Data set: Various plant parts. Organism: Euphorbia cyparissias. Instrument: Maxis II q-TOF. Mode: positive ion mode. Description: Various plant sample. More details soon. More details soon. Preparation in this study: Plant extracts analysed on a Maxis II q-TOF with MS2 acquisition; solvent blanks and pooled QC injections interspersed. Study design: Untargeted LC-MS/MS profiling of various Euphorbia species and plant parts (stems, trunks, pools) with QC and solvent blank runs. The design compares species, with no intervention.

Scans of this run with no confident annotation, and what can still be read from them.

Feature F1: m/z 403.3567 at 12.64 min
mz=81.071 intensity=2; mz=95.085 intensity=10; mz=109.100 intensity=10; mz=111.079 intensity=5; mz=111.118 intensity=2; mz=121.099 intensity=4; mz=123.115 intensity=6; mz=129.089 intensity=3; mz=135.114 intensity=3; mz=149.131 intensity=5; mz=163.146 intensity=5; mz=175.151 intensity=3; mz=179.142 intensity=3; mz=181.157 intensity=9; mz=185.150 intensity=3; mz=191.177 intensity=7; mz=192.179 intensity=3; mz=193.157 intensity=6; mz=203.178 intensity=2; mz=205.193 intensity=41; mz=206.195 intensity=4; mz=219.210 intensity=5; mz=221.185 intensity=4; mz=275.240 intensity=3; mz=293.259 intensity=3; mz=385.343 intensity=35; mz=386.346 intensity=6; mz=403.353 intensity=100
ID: Ion C27H47O2+, likely [M+H]+ of C27H46O2; structure open. (p = 0.87).
Fragment ions: 81.071 = C6H9+ | 95.085 = C7H11+ | 109.100 = C8H13+ | 111.079 = C7H11O+ | 111.118 = C8H15+ | 123.115 = C9H15+ | 149.131 = C11H17+ | 179.142 = C12H19O+ | 181.157 = C12H21O+ | 193.157 = C13H21O+ | 203.178 = C15H23+ | 205.193 = C15H25+ | 219.210 = C16H27+ | 385.343 = C27H45O+ (H2O lost) | 403.353 = precursor

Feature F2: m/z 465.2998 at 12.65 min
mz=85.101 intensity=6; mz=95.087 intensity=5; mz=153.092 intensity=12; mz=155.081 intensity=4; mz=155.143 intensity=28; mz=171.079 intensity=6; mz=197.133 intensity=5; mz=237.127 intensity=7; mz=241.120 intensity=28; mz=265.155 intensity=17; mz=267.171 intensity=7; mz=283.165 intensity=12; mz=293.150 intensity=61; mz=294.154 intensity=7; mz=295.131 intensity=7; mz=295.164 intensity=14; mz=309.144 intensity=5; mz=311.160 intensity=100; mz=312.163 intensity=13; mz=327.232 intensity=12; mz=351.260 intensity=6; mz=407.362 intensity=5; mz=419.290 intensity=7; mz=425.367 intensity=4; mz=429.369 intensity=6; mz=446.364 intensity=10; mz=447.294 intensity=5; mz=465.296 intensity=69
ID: Fragments with one fitting formula: 95.087 C7H11+, 85.101 C6H13+. Formula: undetermined. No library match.

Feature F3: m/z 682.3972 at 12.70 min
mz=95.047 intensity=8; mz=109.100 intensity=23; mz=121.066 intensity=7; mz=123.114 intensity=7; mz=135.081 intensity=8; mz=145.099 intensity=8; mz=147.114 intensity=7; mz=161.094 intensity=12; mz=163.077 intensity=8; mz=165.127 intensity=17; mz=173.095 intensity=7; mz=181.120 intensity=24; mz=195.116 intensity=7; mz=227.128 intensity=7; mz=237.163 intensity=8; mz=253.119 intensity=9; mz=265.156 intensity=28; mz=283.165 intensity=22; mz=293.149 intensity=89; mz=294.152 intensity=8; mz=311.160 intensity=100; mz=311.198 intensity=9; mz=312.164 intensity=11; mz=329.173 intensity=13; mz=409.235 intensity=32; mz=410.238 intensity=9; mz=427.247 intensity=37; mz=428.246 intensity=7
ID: Ion formula probably C39H56NO9+. (p = 0.55).
Fragment ions: 109.100 = C8H13+ | 121.066 = C8H9O+ | 135.081 = C9H11O+ | 145.099 = C11H13+ | 161.094 = C11H13O+ | 165.127 = C11H17O+ | 173.095 = C12H13O+ | 181.120 = C11H17O2+ | 195.116 = C15H15+ | 227.128 = C12H19O4+ | 237.163 = C18H21+ | 253.119 = C17H17O2+ | 265.156 = C19H21O+ | 283.165 = C19H23O2+ | 311.160 = C20H23O3+ | 311.198 = C21H27O2+ | 329.173 = C20H25O4+ | 409.235 = C26H33O4+ | 427.247 = C26H35O5+ | 428.246 = C25H34NO5+

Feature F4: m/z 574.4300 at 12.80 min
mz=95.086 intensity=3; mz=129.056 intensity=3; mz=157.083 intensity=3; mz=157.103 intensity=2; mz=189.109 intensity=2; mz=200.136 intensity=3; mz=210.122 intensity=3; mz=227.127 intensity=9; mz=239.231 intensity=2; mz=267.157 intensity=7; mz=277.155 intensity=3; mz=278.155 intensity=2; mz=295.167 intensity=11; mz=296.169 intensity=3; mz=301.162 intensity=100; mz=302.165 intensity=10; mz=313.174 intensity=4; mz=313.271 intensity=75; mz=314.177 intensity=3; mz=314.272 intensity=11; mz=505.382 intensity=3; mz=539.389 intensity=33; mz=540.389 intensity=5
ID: Ion formula probably C31H60NO8+.
Fragment ions: 227.127 = C12H19O4+ | 267.157 = C15H23O4+ | 295.167 = C20H23O2+ | 301.162 = C15H25O6+ | 313.271 = C19H37O3+ | 539.389 = C31H55O7+ (H2O + NH3 lost) | 540.389 = C30H54NO7+ (CH6O lost)

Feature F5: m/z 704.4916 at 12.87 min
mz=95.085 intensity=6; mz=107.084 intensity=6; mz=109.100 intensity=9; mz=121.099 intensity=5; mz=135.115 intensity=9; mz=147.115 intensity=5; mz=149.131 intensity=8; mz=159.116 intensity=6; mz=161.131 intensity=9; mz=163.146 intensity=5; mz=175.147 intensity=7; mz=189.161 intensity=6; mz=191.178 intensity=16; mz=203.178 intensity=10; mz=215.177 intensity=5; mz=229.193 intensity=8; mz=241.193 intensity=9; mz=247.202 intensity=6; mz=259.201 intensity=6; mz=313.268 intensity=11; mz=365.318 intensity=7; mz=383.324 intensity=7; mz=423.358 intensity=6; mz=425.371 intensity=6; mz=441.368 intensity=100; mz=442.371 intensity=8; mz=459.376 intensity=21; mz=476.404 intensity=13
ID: Ion C37H70NO11+, likely [M+NH4]+ of C37H66O11; structure open.

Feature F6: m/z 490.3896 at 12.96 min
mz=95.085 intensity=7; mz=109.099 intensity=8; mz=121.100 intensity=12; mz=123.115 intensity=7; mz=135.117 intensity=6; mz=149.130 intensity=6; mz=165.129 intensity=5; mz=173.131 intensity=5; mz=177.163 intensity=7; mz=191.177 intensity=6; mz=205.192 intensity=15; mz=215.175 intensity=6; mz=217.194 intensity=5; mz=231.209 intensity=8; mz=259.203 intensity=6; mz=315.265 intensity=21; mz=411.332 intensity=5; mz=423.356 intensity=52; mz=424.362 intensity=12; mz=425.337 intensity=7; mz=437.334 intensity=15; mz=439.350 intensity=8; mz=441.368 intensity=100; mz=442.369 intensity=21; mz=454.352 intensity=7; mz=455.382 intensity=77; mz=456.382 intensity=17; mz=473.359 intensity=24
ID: Ion formula probably C30H52NO4+. Some main peaks are unassigned, so the spectrum may be mixed.

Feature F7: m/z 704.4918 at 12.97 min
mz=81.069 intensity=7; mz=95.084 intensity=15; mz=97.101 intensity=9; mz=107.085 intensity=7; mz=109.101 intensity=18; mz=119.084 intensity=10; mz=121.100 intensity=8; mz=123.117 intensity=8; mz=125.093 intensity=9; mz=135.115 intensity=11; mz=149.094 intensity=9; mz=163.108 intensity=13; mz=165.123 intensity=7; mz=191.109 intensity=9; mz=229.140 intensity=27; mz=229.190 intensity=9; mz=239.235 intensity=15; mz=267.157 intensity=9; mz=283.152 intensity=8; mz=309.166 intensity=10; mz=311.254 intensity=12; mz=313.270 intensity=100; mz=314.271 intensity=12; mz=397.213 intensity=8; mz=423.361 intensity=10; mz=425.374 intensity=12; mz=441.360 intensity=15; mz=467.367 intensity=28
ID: Ion C37H70NO11+, likely [M+NH4]+ of C37H66O11; structure open. This scan alone may not settle the call. (p = 0.79).
Fragment ions: 81.069 = C6H9+ | 95.084 = C7H11+ | 97.101 = C7H13+ | 107.085 = C8H11+ | 109.101 = C8H13+ | 119.084 = C9H11+ | 123.117 = C9H15+ | 135.115 = C10H15+ | 149.094 = C10H13O+ | 239.235 = C16H31O+ | 267.157 = C15H23O4+ | 283.152 = C15H23O5+ | 311.254 = C19H35O3+ | 313.270 = C19H37O3+ | 441.360 = C26H49O5+ | 467.367 = C28H51O5+

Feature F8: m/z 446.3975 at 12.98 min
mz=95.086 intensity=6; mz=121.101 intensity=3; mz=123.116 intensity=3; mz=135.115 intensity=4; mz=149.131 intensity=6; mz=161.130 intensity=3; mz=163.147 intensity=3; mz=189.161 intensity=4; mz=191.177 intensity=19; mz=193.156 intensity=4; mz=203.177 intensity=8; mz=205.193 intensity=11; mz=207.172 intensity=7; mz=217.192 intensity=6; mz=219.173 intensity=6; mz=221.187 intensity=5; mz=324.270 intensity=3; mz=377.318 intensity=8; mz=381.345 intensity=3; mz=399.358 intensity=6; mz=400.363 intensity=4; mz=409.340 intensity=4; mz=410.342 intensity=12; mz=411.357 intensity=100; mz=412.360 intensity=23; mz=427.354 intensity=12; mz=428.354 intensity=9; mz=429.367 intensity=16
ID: Ion C29H52NO2+, likely [M+NH4]+ of C29H48O2; structure open. (p = 0.82).
Fragment ions: 95.086 = C7H11+ | 149.131 = C11H17+ | 191.177 = C14H23+ | 203.177 = C15H23+ | 205.193 = C15H25+ | 207.172 = C14H23O+ | 217.192 = C16H25+ | 219.173 = C15H23O+ | 221.187 = C15H25O+ | 399.358 = C28H47O+ (CH5NO lost) | 411.357 = C29H47O+ (H2O + NH3 lost) | 429.367 = C29H49O2+ (NH3 lost)

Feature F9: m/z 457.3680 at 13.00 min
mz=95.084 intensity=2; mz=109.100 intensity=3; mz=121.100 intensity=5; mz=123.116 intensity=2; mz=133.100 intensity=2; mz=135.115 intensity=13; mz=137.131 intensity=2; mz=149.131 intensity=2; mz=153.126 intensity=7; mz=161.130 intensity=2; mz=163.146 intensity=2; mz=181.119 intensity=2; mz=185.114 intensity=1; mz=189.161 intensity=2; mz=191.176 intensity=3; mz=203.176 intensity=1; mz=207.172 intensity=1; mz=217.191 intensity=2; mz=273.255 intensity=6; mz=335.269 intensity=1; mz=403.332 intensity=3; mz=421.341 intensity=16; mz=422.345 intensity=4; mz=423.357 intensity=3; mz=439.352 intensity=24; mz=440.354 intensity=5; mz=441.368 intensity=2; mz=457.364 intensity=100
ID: Ion C30H49O3+, likely [M+H]+ of C30H48O3; structure open. (p = 0.87).
Fragment ions: 95.084 = C7H11+ | 109.100 = C8H13+ | 123.116 = C9H15+ | 135.115 = C10H15+ | 137.131 = C10H17+ | 149.131 = C11H17+ | 153.126 = C10H17O+ | 161.130 = C12H17+ | 163.146 = C12H19+ | 189.161 = C14H21+ | 207.172 = C14H23O+ | 273.255 = C20H33+ | 403.332 = C30H43+ (3 H2O lost) | 421.341 = C30H45O+ (2 H2O lost) | 439.352 = C30H47O2+ (H2O lost) | 457.364 = precursor

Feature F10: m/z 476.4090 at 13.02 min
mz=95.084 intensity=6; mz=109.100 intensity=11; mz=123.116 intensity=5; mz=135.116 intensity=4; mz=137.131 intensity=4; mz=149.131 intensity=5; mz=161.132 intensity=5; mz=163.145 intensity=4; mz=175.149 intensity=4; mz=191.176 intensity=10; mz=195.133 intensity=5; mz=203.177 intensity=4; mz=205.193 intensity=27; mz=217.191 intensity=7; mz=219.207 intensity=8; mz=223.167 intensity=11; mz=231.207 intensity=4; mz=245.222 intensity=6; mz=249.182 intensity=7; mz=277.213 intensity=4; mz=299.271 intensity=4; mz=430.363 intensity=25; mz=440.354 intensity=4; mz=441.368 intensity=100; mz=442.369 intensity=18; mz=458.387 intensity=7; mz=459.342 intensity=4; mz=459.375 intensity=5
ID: Ion formula probably C30H54NO3+. (p = 0.74).
Fragment ions: 95.084 = C7H11+ | 109.100 = C8H13+ | 123.116 = C9H15+ | 135.116 = C10H15+ | 149.131 = C11H17+ | 161.132 = C12H17+ | 205.193 = C15H25+ | 223.167 = C14H23O2+ | 249.182 = C16H25O2+ | 277.213 = C18H29O2+ | 299.271 = C22H35+ | 430.363 = C28H48NO2+ (C2H6O lost) | 441.368 = C30H49O2+ (H2O + NH3 lost)

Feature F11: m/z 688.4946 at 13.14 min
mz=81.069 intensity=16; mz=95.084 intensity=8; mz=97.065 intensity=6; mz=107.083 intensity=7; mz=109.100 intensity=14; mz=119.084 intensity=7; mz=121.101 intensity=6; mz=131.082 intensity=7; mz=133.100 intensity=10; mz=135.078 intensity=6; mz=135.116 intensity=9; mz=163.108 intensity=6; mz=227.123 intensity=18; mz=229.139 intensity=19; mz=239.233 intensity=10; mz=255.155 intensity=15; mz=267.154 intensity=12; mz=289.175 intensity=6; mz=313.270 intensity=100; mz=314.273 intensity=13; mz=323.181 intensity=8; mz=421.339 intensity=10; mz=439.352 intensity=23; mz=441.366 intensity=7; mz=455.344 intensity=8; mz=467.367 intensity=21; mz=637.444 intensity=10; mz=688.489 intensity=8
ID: Ion C37H70NO10+, likely [M+NH4]+ of C37H66O10; structure open. (p = 0.81).
Fragment ions: 81.069 = C6H9+ | 95.084 = C7H11+ | 97.065 = C6H9O+ | 109.100 = C8H13+ | 119.084 = C9H11+ | 135.116 = C10H15+ | 313.270 = C19H37O3+ | 467.367 = C28H51O5+

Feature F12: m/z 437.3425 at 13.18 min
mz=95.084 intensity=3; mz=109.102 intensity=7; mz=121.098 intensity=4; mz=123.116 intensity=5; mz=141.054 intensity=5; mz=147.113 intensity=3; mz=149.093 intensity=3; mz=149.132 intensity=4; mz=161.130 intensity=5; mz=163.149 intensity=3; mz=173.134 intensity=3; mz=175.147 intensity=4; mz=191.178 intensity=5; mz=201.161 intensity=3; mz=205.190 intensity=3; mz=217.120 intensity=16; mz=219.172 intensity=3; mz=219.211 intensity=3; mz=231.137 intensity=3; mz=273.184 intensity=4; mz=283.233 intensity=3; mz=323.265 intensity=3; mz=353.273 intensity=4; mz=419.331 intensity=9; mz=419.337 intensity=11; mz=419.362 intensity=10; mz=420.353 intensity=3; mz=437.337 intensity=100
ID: The ion is C30H45O2+. This scan alone may not settle the call. (p = 0.97).
Fragment ions: 95.084 = C7H11+ | 109.102 = C8H13+ | 123.116 = C9H15+ | 149.132 = C11H17+ | 163.149 = C12H19+ | 173.134 = C13H17+ | 175.147 = C13H19+ | 191.178 = C14H23+ | 217.120 = C14H17O2+ | 219.172 = C15H23O+ | 219.211 = C16H27+ | 231.137 = C15H19O2+ | 273.184 = C18H25O2+ | 419.331 = C30H43O+ (H2O lost) | 437.337 = precursor

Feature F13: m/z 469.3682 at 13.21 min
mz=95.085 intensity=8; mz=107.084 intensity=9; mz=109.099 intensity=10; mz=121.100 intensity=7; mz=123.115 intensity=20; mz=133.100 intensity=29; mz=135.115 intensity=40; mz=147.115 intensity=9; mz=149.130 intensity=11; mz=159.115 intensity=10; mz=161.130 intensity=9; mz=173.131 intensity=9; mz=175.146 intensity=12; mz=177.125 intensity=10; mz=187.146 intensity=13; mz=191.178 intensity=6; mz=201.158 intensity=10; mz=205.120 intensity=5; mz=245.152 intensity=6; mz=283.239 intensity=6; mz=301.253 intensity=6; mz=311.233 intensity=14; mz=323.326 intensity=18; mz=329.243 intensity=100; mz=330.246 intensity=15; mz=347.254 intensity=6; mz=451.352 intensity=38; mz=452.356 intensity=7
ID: The ion is C31H49O3+.

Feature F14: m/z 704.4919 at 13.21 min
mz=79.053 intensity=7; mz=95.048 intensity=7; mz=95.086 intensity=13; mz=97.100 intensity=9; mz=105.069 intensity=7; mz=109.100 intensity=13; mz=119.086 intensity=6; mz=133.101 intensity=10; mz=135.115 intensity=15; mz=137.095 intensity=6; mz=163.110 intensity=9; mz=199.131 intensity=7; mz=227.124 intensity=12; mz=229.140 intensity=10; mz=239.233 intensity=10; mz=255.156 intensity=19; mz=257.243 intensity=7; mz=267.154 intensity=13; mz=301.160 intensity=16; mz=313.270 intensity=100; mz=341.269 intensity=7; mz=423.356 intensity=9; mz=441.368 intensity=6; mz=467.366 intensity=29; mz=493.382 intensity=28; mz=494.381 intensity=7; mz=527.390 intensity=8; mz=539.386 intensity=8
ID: Ion formula probably C37H70NO11+. This scan alone may not settle the call. (p = 0.70).
Fragment ions: 79.053 = C6H7+ | 95.048 = C6H7O+ | 95.086 = C7H11+ | 97.100 = C7H13+ | 105.069 = C8H9+ | 109.100 = C8H13+ | 119.086 = C9H11+ | 137.095 = C9H13O+ | 163.110 = C11H15O+ | 199.131 = C11H19O3+ | 255.156 = C14H23O4+ | 301.160 = C22H21O+ | 313.270 = C19H37O3+ | 341.269 = C20H37O4+ | 494.381 = C29H52NO5+ | 527.390 = C30H55O7+

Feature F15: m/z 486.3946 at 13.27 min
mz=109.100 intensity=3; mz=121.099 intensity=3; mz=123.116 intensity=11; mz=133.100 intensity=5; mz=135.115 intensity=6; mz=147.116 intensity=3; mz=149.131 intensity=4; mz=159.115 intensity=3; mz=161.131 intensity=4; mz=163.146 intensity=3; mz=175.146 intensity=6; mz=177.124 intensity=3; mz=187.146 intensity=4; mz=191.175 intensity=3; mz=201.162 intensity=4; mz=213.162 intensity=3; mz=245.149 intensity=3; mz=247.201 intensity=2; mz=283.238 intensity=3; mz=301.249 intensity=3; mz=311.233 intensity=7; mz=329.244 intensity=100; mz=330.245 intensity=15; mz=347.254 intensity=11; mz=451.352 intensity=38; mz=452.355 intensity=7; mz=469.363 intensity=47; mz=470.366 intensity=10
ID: Ion C31H52NO3+, likely [M+NH4]+ of C31H48O3; structure open. (p = 0.89).
Fragment ions: 123.116 = C9H15+ | 135.115 = C10H15+ | 149.131 = C11H17+ | 175.146 = C13H19+ | 187.146 = C14H19+ | 329.244 = C22H33O2+ | 347.254 = C22H35O3+ | 451.352 = C31H47O2+ (H2O + NH3 lost) | 469.363 = C31H49O3+ (NH3 lost)

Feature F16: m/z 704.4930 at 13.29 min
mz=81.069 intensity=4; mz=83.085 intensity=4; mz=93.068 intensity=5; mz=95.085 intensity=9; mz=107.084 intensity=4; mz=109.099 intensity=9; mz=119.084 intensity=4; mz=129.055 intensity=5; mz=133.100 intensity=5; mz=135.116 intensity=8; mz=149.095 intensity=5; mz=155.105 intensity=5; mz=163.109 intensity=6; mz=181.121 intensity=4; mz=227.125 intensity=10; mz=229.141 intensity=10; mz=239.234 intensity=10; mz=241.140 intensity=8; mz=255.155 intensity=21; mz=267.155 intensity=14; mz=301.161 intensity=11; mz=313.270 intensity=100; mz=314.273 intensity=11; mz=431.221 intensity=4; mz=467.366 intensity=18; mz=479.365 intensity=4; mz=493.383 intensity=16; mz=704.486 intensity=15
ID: Ion formula probably C37H70NO11+. This scan alone may not settle the call. (p = 0.69).
Fragment ions: 81.069 = C6H9+ | 83.085 = C6H11+ | 93.068 = C7H9+ | 95.085 = C7H11+ | 107.084 = C8H11+ | 109.099 = C8H13+ | 119.084 = C9H11+ | 129.055 = C6H9O3+ | 135.116 = C10H15+ | 149.095 = C10H13O+ | 155.105 = C9H15O2+ | 181.121 = C11H17O2+ | 227.125 = C12H19O4+ | 229.141 = C12H21O4+ | 239.234 = C16H31O+ | 313.270 = C19H37O3+ | 493.383 = C30H53O5+ | 704.486 = precursor

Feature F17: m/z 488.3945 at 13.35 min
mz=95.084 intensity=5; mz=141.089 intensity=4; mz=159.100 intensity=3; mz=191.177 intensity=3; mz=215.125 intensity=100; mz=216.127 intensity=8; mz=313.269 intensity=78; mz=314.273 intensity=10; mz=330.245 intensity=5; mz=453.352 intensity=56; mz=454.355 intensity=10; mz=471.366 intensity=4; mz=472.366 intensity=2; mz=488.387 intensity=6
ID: Ion formula probably C27H54NO6+.
Fragment ions: 95.084 = C7H11+ | 215.125 = C11H19O4+ | 313.269 = C19H37O3+ | 453.352 = C27H49O5+ (H2O + NH3 lost) | 471.366 = C27H51O6+ (NH3 lost)

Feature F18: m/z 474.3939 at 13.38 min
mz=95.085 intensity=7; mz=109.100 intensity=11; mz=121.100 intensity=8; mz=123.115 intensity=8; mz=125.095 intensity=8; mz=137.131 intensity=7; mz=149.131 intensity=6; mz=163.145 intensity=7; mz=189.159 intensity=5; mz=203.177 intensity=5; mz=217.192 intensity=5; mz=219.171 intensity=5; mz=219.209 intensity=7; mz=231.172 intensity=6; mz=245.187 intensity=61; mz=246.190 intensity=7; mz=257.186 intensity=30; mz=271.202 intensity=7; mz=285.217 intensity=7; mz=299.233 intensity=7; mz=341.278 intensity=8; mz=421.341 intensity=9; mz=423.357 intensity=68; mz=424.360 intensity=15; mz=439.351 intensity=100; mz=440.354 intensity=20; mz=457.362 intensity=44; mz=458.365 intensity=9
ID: Ion C30H52NO3+, likely [M+NH4]+ of C30H48O3; structure open.

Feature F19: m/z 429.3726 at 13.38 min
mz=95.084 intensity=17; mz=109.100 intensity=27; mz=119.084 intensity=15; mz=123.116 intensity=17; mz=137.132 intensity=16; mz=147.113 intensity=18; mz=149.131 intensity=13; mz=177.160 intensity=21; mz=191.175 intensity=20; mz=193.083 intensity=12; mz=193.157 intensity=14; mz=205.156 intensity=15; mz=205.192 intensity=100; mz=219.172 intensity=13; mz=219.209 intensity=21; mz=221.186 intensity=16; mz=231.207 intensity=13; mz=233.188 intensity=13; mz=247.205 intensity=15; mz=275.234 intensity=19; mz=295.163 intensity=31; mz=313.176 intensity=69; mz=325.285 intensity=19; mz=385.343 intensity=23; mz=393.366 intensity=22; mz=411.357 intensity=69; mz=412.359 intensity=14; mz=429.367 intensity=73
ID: Ion C29H49O2+, likely [M+H]+ of C29H48O2; structure open. (p = 0.82).
Fragment ions: 95.084 = C7H11+ | 109.100 = C8H13+ | 119.084 = C9H11+ | 123.116 = C9H15+ | 137.132 = C10H17+ | 149.131 = C11H17+ | 193.157 = C13H21O+ | 205.192 = C15H25+ | 219.172 = C15H23O+ | 219.209 = C16H27+ | 233.188 = C16H25O+ | 247.205 = C17H27O+ | 275.234 = C19H31O+ | 325.285 = C24H37+ | 385.343 = C27H45O+ (C2H4O lost) | 411.357 = C29H47O+ (H2O lost)
